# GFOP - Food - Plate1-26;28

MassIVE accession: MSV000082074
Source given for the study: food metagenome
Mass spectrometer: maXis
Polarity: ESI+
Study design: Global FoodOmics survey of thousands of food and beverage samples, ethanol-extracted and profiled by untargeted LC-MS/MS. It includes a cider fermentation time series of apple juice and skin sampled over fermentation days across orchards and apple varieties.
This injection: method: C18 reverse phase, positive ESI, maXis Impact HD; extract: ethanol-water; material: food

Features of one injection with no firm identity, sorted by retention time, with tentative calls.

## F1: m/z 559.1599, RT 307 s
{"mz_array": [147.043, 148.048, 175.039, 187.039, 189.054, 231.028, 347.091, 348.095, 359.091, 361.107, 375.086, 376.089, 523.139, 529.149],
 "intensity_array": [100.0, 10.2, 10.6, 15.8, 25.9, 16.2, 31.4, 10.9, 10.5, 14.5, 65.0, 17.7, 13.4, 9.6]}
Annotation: Tentative composition C31H27O10+.
Peak assignments: m/z 529.149 C30H25O9+ | m/z 523.139 C31H23O8+ | m/z 375.086 C22H15O6+ | m/z 361.107 C22H17O5+ | m/z 359.091 C22H15O5+ | m/z 347.091 C21H15O5+ | m/z 231.028 C12H7O5+ | m/z 189.054 C11H9O3+ | m/z 187.039 C11H7O3+ | m/z 175.039 C10H7O3+ | m/z 147.043 C9H7O2+

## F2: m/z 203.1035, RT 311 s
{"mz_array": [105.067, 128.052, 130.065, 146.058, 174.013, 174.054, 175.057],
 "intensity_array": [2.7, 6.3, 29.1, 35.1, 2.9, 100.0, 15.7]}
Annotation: Tentative composition C11H16NaO2+. Another ion of the same compound would help confirm this. Much of the strong signal is not assigned to this ion.

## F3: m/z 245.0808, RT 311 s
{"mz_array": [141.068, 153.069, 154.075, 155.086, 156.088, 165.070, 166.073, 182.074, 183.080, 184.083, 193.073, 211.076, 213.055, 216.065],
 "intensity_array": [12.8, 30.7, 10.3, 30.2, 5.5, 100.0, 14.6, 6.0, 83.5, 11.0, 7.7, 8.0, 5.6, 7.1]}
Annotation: C14H13O4+; most likely C14H12O4 as [M+H]+. No structure assigned.
Peak assignments: m/z 183.080 C13H11O+ | m/z 165.070 C13H9+ | m/z 153.069 C12H9+

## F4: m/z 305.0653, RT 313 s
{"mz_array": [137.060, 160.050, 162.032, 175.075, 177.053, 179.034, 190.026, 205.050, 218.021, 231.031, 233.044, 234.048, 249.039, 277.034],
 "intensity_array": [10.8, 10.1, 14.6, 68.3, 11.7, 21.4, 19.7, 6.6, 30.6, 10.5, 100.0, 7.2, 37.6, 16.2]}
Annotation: Tentative composition C15H13O7+.
Peak assignments: m/z 277.034 C13H9O7+ | m/z 249.039 C12H9O6+ | m/z 233.044 C12H9O5+ | m/z 218.021 C11H6O5+• | m/z 190.026 C10H6O4+• | m/z 179.034 C9H7O4+ | m/z 175.075 C11H11O2+ | m/z 162.032 C9H6O3+• | m/z 137.060 C8H9O2+

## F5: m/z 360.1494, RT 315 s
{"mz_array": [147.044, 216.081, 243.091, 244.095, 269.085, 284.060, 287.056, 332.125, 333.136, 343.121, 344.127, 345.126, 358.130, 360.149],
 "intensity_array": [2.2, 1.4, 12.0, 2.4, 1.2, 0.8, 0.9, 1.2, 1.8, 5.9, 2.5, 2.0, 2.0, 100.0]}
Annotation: Mass differences fit NH3 to 343.121, C3H9NO2 to 269.085. Formula: undetermined. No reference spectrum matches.

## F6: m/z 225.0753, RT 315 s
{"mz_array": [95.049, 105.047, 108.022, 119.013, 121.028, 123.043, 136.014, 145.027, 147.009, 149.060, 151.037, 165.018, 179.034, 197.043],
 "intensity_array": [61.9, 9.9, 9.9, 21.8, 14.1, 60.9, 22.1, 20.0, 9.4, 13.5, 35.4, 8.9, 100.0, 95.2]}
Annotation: C11H13O5+; most likely C11H12O5 as [M+H]+. No structure assigned.
Peak assignments: m/z 197.043 C9H9O5+ | m/z 179.034 C9H7O4+ | m/z 165.018 C8H5O4+ | m/z 149.060 C9H9O2+ | m/z 136.014 C7H4O3+• | m/z 123.043 C7H7O2+ | m/z 121.028 C7H5O2+ | m/z 95.049 C6H7O+

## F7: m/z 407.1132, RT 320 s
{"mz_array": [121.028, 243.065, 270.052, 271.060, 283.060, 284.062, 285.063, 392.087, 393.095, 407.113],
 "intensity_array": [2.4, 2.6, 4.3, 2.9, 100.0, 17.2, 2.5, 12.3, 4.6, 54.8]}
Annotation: Tentative composition C23H19O7+.
Peak assignments: m/z 407.113 C23H19O7+ (precursor) | m/z 393.095 C22H17O7+ | m/z 392.087 C22H16O7+• | m/z 283.060 C16H11O5+

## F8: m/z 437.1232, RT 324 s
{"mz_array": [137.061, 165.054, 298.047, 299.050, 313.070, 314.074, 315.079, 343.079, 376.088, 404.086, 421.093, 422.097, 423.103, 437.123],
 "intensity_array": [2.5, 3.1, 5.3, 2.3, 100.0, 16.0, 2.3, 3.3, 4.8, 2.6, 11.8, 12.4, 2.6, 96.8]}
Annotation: Tentative composition C24H21O8+.
Peak assignments: m/z 437.123 C24H21O8+ (precursor) | m/z 422.097 C23H18O8+• | m/z 313.070 C17H13O6+

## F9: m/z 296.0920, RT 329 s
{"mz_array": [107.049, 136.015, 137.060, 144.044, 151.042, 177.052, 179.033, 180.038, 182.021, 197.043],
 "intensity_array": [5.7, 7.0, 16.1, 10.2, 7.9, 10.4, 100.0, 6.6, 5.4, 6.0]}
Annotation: Tentatively Piperolactam D, COc1c(OC)c(O)c2c3c(cc4ccccc42)NC(=O)c13 or a related isomer (C17H13NO4, [M+H]+). A better scan would help confirm this.
Peak assignments: m/z 179.033 C9H7O4+ | m/z 144.044 C9H6NO+ | m/z 137.060 C8H9O2+ | m/z 107.049 C7H7O+

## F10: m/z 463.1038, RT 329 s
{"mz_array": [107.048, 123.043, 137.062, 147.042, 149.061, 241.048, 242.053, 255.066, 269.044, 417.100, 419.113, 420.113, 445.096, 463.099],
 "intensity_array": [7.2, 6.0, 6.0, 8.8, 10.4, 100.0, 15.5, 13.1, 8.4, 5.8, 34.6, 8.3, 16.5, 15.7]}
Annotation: Mass differences fit CO2 to 419.113. Candidate ion formulas, none certain: C23H16FN4O6+, score 0.20. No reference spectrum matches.

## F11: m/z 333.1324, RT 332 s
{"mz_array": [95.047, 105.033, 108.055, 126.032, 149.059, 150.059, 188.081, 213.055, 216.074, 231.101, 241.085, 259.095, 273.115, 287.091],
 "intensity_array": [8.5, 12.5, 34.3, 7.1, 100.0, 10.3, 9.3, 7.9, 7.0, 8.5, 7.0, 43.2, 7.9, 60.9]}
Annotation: Tentative composition C18H21O6+. Another ion of the same compound would help confirm this.
Peak assignments: m/z 287.091 C16H15O5+ | m/z 259.095 C15H15O4+ | m/z 241.085 C15H13O3+ | m/z 231.101 C14H15O3+ | m/z 213.055 C13H9O3+ | m/z 149.059 C9H9O2+ | m/z 105.033 C7H5O+

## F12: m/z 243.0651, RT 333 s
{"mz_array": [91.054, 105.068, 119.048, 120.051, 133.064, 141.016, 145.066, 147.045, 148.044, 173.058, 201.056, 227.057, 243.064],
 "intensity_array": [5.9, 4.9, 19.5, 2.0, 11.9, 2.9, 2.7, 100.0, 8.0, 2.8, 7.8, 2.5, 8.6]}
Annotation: Tentative composition C14H11O4+.
Peak assignments: m/z 243.064 C14H11O4+ (precursor) | m/z 147.045 C9H7O2+ | m/z 119.048 C8H7O+ | m/z 91.054 C7H7+

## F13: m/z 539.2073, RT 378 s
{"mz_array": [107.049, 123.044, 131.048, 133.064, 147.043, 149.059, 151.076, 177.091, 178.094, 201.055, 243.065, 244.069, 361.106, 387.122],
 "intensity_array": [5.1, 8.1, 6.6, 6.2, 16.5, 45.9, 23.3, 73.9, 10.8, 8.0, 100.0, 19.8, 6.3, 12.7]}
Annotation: Fragments with one fitting formula: 151.076 C9H11O2+, 123.044 C7H7O2+, 107.049 C7H7O+. Candidate ion formulas, none certain: C21H35N2O14+, score 0.35. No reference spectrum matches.

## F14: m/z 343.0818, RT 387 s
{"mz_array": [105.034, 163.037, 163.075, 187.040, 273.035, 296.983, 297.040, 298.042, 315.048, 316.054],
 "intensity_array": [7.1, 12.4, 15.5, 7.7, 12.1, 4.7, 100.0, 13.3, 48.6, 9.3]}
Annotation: Tentative composition C18H15O7+.
Possible structures for C18H14O7 [M+H]+ (probability): CCOC(=O)c1oc2cc(O)cc(O)c2c(=O)c1-c1ccc(O)cc1: 0.13 | CCOC(=O)c1c(C)cc2c(c1O)C(=O)c1c(O)cc(O)cc1C2=O: 0.04 | not listed: 0.83
Peak assignments: m/z 315.048 C16H11O7+ | m/z 297.040 C16H9O6+ | m/z 163.075 C10H11O2+ | m/z 105.034 C7H5O+

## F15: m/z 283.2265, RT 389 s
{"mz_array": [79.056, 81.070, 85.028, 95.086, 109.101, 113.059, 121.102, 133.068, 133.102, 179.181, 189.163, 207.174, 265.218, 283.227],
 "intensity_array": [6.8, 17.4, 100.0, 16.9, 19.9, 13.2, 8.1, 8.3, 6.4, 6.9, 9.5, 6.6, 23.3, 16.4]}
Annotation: Tentative composition C17H31O3+. This spectrum alone may not be enough to confirm it.
Peak assignments: m/z 283.227 C17H31O3+ (precursor) | m/z 207.174 C14H23O+ | m/z 189.163 C14H21+ | m/z 133.102 C10H13+ | m/z 113.059 C6H9O2+ | m/z 109.101 C8H13+ | m/z 85.028 C4H5O2+ | m/z 81.070 C6H9+

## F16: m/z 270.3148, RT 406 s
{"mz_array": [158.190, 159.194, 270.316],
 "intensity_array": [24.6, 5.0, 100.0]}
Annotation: The ion is C18H40N+. Class: Organonitrogen compounds. May be an in-source fragment.
Peak assignments: m/z 270.316 C18H40N+ (precursor) | m/z 158.190 C10H24N+

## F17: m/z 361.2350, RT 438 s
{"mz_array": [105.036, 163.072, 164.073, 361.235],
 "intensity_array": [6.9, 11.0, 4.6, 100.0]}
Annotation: Tentative composition C20H34NaO4+.

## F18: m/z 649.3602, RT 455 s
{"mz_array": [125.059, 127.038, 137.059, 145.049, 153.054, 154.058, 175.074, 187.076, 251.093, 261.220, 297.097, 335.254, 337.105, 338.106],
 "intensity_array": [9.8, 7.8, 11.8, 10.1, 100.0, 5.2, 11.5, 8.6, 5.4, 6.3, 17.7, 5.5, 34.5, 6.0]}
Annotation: Fragments with one fitting formula: 153.054 C8H9O3+, 125.059 C7H9O2+. Formula: undetermined. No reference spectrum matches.

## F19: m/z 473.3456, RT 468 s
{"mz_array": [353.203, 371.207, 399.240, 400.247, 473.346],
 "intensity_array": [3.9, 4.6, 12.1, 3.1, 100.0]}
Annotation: Tentative composition C24H50NaO7+. Another ion of the same compound would help confirm this.

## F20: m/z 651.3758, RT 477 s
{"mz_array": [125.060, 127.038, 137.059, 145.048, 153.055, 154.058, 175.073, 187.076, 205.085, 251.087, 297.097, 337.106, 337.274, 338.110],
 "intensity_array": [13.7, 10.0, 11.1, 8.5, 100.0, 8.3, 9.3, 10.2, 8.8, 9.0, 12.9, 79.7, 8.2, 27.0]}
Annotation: Fragments with one fitting formula: 153.055 C8H9O3+, 125.060 C7H9O2+. Formula: undetermined. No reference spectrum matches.

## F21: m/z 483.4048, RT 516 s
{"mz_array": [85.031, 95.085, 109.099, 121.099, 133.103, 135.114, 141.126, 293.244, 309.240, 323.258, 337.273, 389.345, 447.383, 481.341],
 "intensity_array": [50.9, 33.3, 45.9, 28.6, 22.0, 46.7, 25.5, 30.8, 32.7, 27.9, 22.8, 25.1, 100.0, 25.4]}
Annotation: Tentative composition C29H55O5+.

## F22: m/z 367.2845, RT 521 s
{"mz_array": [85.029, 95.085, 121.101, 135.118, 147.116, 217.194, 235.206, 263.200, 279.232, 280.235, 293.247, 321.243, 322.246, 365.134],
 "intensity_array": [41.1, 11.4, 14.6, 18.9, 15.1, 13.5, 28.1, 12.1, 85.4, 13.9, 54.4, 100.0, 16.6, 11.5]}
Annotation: Tentative composition C22H39O4+. This spectrum alone may not be enough to confirm it.
Peak assignments: m/z 321.243 C20H33O3+ | m/z 293.247 C19H33O2+ | m/z 279.232 C18H31O2+ | m/z 263.200 C17H27O2+ | m/z 217.194 C16H25+ | m/z 147.116 C11H15+ | m/z 121.101 C9H13+ | m/z 95.085 C7H11+ | m/z 85.029 C4H5O2+

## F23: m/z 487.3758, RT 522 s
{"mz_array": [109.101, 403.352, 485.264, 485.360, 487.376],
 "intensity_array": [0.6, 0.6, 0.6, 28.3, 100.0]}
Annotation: Tentative composition C29H52NaO4+.

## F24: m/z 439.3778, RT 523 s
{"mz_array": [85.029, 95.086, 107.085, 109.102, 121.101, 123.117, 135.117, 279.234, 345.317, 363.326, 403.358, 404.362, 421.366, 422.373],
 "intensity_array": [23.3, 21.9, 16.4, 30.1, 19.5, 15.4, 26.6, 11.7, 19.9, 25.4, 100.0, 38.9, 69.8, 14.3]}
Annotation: C27H51O4+; most likely C27H50O4 as [M+H]+. No structure assigned.
Peak assignments: m/z 421.366 C27H49O3+ | m/z 135.117 C10H15+ | m/z 123.117 C9H15+ | m/z 121.101 C9H13+ | m/z 109.102 C8H13+ | m/z 107.085 C8H11+ | m/z 95.086 C7H11+ | m/z 85.029 C4H5O2+

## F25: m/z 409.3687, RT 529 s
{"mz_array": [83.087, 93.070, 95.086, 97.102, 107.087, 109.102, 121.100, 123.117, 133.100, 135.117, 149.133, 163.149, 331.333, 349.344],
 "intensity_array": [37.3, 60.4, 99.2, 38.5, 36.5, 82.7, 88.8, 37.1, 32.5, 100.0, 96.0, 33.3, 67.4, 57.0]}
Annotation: Tentative composition C26H49O3+.

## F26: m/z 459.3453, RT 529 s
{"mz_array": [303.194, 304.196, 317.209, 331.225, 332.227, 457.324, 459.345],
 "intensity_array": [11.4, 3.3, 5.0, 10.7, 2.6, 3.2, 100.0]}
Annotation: Candidate ion formulas, none certain: C29H47O4+, score 0.15. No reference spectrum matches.

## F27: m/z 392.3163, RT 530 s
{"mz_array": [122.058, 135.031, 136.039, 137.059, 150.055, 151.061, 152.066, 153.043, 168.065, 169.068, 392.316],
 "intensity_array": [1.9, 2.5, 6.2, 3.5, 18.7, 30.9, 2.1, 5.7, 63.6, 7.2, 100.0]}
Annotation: C24H42NO3+; most likely C24H41NO3 as [M+H]+. No structure assigned.
Possible structures for C24H41NO3 [M+H]+ (probability): CCCCCCCCCCCCCCCCOc1ccc(C=NO)cc1OC (in silico): 0.14 | not listed: 0.86
Peak assignments: m/z 392.316 C24H42NO3+ (precursor) | m/z 168.065 C8H10NO3+ | m/z 151.061 C8H9NO2+• | m/z 150.055 C8H8NO2+ | m/z 137.059 C8H9O2+ | m/z 136.039 C7H6NO2+

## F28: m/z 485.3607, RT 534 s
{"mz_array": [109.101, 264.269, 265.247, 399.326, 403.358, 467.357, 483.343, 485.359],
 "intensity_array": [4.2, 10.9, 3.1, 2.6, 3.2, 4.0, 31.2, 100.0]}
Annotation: Tentative composition C29H50NaO4+. Another ion of the same compound would help confirm this.

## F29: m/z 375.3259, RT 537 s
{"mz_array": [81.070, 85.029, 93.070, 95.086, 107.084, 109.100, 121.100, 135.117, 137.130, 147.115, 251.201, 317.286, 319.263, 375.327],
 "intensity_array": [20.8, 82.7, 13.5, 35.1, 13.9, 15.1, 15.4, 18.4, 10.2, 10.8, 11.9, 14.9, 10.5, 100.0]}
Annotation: Mass differences fit C4H8 to 319.263. Fragments with one fitting formula: 135.117 C10H15+, 121.100 C9H13+, 109.100 C8H13+, 95.086 C7H11+, 93.070 C7H9+. Formula: undetermined. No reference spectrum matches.
